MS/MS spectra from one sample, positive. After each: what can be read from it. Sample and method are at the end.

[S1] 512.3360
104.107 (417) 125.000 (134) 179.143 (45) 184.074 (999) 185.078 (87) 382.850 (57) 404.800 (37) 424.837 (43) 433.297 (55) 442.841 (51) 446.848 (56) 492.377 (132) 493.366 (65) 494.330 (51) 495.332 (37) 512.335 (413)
A weak lead: LPC 16:0;O, C24H50NO8P, [M+H]+. Estimated probability 0.81. RT = 358 s

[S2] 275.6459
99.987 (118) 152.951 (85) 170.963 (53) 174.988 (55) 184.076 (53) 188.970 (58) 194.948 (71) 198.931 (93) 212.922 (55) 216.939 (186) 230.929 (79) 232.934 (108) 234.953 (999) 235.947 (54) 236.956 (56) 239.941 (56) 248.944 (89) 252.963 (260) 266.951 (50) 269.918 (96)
Likely inorganic or metal-containing ion. Estimated probability 0.80. RT = 361 s

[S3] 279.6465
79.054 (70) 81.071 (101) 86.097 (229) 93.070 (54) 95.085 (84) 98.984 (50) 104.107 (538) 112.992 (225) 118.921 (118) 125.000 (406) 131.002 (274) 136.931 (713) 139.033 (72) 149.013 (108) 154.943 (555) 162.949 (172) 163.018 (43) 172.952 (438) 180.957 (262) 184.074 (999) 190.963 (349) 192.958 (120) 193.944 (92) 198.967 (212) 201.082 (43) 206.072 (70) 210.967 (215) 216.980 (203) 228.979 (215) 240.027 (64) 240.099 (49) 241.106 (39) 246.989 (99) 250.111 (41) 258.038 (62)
Low-mass fragments fit 79.054 C6H7+. RT = 374 s

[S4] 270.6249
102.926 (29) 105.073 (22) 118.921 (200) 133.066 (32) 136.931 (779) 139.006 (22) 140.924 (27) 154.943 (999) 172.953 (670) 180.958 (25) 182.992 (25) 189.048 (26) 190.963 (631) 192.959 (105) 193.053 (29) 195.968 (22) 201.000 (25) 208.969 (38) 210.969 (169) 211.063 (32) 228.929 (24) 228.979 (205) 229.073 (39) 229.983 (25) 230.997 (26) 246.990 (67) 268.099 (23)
Likely inorganic or metal-containing ion. Estimated probability 0.80. RT = 376 s

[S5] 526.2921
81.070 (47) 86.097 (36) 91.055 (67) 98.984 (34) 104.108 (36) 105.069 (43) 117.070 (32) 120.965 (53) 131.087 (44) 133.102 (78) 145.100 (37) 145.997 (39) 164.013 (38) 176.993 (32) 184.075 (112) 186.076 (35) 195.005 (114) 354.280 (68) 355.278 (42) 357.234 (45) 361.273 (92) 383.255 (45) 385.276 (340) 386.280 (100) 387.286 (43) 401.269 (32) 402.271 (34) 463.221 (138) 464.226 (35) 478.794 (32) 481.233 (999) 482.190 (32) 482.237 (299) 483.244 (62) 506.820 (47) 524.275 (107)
The ion is C27H45NO7P+. Likely class: Glycerophospholipids. A better scan would help confirm this. Estimated probability 0.94. RT = 376 s

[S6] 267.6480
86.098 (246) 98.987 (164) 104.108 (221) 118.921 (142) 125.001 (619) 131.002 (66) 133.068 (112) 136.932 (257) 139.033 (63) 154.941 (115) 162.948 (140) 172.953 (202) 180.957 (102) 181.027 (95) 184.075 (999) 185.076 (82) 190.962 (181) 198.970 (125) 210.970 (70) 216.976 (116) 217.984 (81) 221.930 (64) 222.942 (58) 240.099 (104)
Likely inorganic or metal-containing ion. A better scan would help confirm this. Estimated probability 0.78. RT = 381 s

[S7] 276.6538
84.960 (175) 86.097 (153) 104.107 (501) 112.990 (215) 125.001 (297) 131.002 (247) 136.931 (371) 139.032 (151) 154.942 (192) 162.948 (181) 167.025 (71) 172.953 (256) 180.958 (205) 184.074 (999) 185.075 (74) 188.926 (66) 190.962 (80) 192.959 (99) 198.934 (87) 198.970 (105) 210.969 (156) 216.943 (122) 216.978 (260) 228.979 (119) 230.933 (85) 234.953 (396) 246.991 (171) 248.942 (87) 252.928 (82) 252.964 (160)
No confident match or formula. RT = 385 s

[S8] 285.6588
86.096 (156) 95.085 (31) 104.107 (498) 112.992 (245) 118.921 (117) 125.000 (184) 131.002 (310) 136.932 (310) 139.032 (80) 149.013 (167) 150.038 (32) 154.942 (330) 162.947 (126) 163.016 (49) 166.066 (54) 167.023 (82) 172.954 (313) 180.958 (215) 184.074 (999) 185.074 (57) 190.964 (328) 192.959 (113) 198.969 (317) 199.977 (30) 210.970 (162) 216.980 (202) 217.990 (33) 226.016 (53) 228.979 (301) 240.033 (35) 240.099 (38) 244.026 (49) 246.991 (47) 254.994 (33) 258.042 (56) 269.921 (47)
Likely inorganic or metal-containing ion. A better scan would help confirm this. Estimated probability 0.75. RT = 386 s

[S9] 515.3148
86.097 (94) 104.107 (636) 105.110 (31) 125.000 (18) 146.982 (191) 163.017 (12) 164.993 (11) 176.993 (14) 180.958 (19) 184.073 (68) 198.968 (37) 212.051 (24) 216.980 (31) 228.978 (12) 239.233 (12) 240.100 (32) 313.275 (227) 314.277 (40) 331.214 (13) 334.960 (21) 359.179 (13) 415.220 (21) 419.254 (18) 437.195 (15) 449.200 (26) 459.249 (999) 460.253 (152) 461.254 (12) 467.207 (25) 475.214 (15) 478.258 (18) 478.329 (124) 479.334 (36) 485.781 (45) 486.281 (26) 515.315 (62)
Low-mass fragments fit 104.107 C5H14NO+, 86.097 C5H12N+. RT = 388 s

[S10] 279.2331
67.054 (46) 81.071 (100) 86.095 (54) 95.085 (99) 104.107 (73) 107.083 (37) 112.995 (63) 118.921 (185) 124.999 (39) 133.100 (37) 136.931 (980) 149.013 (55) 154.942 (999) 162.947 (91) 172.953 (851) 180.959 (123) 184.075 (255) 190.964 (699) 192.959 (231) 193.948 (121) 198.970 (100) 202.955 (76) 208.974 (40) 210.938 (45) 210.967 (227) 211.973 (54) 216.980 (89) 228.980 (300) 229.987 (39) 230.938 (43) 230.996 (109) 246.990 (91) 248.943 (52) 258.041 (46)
Likely inorganic or metal-containing ion. Estimated probability 0.80. RT = 394 s

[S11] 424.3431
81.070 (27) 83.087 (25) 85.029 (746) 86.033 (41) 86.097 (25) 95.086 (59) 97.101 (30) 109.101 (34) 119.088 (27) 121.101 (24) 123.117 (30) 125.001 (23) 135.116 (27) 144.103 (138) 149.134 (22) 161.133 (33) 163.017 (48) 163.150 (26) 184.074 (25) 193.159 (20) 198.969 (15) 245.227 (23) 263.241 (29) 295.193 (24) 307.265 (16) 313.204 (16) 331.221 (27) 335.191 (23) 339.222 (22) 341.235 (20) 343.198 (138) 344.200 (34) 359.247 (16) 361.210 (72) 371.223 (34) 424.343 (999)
The ion is C25H46NO4+. Likely class: Fatty Acyls. Estimated probability 1.00. RT = 398 s

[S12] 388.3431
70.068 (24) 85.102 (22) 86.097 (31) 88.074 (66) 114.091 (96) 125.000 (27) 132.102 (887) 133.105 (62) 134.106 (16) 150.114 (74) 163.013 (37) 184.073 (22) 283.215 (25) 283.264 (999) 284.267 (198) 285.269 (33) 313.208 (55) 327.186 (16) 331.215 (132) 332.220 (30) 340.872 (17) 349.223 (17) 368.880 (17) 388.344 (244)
Likely 2-[bis(2-hydroxyethyl)amino]ethyl hexadecanoate, CCCCCCCCCCCCCCCC(=O)OCCN(CCO)CCO or a close isomer (C22H45NO4, [M+H]+). Likely class: Fatty Acyls. Estimated probability 0.70. RT = 407 s.
Candidates for C22H45NO4 [M+H]+, with the chance of each: 2-[bis(2-hydroxyethyl)amino]ethyl hexadecanoate, CCCCCCCCCCCCCCCC(=O)OCCN(CCO)CCO, p=70% | none of these, p=30%

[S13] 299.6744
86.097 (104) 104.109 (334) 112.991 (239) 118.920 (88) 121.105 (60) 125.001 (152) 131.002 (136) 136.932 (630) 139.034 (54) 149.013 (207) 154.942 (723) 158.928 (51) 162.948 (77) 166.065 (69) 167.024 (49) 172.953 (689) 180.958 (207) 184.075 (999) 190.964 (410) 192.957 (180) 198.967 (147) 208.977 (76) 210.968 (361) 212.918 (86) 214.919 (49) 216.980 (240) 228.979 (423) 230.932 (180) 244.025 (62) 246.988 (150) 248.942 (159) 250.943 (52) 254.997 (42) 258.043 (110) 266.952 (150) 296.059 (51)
Low-mass fragments fit 86.097 C5H12N+. RT = 423 s

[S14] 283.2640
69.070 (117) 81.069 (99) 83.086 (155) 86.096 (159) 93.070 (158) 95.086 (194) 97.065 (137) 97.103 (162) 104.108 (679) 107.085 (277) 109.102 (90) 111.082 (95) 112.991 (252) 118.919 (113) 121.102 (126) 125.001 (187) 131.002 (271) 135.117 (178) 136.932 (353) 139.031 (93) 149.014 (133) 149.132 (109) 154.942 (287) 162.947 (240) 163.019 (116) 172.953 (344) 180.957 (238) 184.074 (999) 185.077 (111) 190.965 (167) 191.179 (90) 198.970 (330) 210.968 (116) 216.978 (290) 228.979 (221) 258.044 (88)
Low-mass fragments fit 111.082 C7H11O+, 97.103 C7H13+, 95.086 C7H11+, 83.086 C6H11+, 69.070 C5H9+. RT = 426 s

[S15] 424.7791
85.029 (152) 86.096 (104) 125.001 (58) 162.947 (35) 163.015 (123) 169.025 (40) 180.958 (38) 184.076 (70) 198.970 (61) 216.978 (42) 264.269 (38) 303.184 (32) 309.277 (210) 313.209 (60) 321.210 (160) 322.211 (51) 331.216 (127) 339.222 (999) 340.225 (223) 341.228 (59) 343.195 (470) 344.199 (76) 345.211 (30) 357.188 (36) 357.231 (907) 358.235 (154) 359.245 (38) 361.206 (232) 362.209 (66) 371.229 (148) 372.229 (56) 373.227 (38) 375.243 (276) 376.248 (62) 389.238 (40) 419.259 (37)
Low-mass fragments fit 86.096 C5H12N+, 85.029 C4H5O2+. RT = 430 s

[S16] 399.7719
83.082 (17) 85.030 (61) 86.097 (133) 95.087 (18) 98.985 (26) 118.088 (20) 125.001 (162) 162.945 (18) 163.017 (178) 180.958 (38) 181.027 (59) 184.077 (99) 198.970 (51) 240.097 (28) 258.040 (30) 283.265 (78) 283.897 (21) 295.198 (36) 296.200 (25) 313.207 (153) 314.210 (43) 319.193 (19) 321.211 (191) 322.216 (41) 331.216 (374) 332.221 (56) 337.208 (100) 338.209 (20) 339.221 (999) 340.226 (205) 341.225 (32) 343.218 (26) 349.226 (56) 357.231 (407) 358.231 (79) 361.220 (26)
Low-mass fragments fit 86.097 C5H12N+, 85.030 C4H5O2+. RT = 431 s

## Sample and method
Organism: Mus musculus
Acquired on: impact
Preparation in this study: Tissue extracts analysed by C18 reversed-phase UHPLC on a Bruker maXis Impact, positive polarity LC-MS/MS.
Method: C18 RP-UHPLC positive maXis Impact
Material: cervix
Treatment: GBS colonization
Keywords: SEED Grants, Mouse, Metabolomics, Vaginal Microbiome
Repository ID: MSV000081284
